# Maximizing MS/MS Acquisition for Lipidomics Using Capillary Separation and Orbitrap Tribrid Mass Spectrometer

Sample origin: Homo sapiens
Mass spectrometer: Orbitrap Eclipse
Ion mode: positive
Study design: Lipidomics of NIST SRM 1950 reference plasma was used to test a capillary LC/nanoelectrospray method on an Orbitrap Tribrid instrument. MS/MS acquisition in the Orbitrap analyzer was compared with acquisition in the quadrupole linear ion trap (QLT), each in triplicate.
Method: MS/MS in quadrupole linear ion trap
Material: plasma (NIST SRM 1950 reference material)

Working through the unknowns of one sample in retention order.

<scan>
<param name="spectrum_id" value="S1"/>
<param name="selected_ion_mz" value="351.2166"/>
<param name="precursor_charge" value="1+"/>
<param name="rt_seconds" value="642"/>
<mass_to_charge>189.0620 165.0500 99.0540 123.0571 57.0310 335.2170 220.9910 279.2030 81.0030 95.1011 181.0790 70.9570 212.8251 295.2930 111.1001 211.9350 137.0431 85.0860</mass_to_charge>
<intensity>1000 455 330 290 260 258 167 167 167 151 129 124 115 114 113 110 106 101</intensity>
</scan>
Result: Tentative composition C20H31O5+. Much of the strong signal is not assigned to this ion.

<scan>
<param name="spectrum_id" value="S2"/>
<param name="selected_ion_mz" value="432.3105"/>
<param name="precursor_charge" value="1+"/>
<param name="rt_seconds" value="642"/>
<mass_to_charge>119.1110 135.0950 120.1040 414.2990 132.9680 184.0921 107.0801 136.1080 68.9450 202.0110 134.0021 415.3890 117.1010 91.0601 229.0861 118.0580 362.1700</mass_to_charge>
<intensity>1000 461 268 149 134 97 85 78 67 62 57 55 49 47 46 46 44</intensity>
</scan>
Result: Tentative composition C26H42NO4+. Much of the strong signal is not assigned to this ion.

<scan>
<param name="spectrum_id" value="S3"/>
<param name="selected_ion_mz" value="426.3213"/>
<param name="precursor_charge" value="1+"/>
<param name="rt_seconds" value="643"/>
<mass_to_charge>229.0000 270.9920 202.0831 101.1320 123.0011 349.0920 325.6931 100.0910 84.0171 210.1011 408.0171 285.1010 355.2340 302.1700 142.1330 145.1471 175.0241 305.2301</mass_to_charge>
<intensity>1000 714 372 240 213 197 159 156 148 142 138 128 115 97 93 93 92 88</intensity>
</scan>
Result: Tentative composition C24H44NO5+.

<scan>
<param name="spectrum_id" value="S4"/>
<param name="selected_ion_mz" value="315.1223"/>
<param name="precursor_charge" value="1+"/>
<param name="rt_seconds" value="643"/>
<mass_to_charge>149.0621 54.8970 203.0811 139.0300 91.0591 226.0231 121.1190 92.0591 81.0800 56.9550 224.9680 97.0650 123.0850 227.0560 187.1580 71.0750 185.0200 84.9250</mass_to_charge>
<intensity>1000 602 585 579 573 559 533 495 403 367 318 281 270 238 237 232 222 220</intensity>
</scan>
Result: Unassigned.

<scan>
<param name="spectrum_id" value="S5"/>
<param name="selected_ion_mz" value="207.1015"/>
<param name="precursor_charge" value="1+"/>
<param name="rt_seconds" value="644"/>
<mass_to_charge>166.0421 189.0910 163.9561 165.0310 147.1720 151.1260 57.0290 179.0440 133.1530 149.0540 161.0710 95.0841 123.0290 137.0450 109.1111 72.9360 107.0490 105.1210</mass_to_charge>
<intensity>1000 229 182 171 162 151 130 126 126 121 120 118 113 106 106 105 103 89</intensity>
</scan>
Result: Tentative composition C12H15O3+. Much of the strong signal is not assigned to this ion.

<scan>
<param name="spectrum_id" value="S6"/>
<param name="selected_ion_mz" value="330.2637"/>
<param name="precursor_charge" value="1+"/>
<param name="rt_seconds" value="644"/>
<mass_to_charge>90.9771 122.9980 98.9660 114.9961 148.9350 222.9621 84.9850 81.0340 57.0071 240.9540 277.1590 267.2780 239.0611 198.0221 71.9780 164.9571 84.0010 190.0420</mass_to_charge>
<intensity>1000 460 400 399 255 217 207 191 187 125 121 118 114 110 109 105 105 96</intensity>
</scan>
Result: Tentative composition C18H36NO4+. Much of the strong signal is not assigned to this ion.

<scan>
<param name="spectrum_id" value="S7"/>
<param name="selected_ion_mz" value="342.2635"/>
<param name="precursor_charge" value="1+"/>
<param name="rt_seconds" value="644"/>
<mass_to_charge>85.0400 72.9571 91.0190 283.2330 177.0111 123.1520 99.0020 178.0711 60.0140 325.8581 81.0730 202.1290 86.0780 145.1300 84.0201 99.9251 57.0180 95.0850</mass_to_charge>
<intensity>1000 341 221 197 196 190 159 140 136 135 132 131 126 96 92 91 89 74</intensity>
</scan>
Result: Composition C19H36NO4+; not identified further. This scan alone may not settle the call. Much of the strong signal is not assigned to this ion.

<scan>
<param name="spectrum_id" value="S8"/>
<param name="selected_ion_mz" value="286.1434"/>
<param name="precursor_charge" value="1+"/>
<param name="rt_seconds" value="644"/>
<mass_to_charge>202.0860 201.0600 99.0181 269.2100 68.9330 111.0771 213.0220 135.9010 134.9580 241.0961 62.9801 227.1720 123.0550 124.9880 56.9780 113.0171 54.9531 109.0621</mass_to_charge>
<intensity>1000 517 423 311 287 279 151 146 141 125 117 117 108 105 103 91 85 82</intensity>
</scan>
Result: Tentative composition C17H20NO3+. Much of the strong signal is not assigned to this ion.

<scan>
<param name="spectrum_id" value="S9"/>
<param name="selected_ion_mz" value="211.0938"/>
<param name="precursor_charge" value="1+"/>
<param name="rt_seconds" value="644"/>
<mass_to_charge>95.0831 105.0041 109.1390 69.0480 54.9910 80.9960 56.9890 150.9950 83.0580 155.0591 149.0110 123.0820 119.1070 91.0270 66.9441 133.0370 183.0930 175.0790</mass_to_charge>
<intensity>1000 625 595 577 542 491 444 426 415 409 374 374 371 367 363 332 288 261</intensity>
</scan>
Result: Not annotated.

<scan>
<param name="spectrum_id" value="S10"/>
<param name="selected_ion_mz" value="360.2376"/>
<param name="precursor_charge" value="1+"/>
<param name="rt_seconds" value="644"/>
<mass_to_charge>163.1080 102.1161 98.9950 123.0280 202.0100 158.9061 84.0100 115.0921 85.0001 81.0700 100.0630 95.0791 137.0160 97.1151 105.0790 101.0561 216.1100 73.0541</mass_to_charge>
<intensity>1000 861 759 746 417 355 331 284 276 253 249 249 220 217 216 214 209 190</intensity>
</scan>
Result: No confident match or formula.

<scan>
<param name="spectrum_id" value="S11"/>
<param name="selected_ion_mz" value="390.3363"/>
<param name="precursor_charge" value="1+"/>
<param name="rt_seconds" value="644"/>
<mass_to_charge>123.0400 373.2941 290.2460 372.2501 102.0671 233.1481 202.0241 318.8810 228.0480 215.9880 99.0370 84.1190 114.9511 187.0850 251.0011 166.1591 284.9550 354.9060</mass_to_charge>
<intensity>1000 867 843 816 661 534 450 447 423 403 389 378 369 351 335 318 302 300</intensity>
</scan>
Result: Tentative composition C25H44NO2+.

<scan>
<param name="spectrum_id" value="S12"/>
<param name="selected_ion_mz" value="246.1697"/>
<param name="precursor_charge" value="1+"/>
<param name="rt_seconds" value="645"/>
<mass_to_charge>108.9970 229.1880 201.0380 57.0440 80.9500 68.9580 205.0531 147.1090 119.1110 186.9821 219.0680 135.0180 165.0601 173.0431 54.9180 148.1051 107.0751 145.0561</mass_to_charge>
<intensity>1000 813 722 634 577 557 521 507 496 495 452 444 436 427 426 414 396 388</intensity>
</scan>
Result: Tentative composition C12H24NO4+. This scan alone may not settle the call. Much of the strong signal is not assigned to this ion.

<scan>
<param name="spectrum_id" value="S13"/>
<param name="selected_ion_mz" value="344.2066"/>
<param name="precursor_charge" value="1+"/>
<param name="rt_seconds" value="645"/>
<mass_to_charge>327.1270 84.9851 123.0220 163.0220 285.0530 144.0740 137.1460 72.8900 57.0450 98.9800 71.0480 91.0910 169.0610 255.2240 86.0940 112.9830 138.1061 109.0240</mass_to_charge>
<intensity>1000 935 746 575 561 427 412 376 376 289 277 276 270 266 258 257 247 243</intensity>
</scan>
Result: Not annotated.

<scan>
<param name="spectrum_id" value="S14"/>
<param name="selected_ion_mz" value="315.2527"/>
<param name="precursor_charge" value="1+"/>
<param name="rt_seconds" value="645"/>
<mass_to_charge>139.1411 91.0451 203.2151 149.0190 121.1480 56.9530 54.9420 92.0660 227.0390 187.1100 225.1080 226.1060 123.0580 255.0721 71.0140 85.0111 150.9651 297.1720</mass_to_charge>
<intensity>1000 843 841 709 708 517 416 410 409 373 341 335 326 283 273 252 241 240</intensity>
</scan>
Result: Tentative composition C18H35O4+. This spectrum alone may not be enough to confirm it. Much of the strong signal is not assigned to this ion.

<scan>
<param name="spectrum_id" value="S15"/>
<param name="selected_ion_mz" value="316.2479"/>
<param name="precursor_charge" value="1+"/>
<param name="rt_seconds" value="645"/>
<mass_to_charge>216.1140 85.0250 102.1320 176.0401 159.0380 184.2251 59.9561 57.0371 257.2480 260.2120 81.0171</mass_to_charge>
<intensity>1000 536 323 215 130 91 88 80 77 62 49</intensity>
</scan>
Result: Tentative composition C17H34NO4+. Much of the strong signal is not assigned to this ion.

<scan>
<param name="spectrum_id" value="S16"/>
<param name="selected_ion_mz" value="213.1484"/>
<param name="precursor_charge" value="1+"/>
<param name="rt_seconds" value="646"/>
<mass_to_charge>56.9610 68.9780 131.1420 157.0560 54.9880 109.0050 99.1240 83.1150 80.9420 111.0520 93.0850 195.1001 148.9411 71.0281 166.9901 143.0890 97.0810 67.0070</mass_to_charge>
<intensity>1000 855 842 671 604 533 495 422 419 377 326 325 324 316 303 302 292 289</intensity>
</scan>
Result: Tentative composition C12H21O3+. Much of the strong signal is not assigned to this ion.

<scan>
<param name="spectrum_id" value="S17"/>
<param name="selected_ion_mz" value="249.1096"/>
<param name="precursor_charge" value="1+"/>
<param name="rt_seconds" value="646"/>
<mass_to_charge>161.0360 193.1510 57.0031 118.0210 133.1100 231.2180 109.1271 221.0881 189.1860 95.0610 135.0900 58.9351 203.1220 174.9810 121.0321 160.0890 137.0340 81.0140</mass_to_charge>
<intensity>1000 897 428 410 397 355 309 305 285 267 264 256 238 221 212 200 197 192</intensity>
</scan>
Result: Tentative composition C12H18NaO4+. Much of the strong signal is not assigned to this ion.

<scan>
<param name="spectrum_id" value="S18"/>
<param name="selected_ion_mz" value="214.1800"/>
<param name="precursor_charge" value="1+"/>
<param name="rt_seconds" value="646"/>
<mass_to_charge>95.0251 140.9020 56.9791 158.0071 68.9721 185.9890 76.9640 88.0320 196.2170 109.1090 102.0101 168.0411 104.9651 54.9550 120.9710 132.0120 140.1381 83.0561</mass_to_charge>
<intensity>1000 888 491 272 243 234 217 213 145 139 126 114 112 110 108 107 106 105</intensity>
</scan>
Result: Tentative composition C12H24NO2+. Much of the strong signal is not assigned to this ion.

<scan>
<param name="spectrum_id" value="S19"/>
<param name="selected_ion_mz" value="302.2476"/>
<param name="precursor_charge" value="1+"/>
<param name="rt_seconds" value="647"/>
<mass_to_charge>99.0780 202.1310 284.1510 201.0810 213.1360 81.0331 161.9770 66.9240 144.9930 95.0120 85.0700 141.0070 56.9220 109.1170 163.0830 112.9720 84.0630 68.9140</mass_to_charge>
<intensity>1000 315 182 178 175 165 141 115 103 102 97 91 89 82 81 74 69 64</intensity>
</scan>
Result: Unknown.

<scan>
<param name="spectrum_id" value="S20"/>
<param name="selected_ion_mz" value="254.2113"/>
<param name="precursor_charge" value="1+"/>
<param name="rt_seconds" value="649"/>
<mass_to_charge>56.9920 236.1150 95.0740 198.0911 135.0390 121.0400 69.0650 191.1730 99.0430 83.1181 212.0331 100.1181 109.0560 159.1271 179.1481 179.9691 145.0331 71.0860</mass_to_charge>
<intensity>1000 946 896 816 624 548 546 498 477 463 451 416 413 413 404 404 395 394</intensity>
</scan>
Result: Tentative composition C15H28NO2+.

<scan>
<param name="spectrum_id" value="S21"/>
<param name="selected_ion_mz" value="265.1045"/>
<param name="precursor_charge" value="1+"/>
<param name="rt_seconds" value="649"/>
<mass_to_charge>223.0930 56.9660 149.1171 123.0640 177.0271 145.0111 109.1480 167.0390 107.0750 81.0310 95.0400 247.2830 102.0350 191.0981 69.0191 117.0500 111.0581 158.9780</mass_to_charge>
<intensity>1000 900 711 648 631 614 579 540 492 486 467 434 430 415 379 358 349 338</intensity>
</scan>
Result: Neutral losses: C2H2O to 223.0930.

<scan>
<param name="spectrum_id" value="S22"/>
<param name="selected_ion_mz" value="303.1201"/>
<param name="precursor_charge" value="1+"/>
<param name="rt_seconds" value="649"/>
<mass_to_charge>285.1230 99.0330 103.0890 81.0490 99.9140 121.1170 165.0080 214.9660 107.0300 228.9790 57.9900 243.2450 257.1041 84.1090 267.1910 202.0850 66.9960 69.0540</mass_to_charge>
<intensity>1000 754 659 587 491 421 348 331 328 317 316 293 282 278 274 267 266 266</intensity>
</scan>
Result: Tentative composition C15H20NaO5+.

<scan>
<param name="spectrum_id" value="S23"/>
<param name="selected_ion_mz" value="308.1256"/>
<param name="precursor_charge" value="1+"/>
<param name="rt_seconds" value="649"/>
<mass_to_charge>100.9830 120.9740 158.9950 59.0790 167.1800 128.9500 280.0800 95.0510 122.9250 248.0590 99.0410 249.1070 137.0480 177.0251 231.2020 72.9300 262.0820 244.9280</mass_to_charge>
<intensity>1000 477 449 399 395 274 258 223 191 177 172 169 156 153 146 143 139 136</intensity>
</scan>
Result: Tentative composition C17H19NNaO3+. This ion alone may not settle the call.

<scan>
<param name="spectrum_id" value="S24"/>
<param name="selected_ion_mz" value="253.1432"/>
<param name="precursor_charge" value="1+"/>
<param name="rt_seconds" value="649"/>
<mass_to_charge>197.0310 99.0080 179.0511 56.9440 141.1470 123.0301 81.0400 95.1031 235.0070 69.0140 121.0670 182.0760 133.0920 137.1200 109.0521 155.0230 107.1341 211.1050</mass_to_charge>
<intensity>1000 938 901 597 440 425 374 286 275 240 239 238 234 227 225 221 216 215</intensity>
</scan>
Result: Not annotated.

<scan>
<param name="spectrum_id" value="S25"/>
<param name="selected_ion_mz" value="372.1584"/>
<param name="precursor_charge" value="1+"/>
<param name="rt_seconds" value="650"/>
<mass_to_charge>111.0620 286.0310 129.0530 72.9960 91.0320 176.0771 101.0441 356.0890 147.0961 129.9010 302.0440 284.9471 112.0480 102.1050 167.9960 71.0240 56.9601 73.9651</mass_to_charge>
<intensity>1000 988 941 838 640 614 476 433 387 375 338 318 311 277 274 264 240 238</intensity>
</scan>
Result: Tentative composition C19H23ClN5O+. Much of the strong signal is not assigned to this ion.
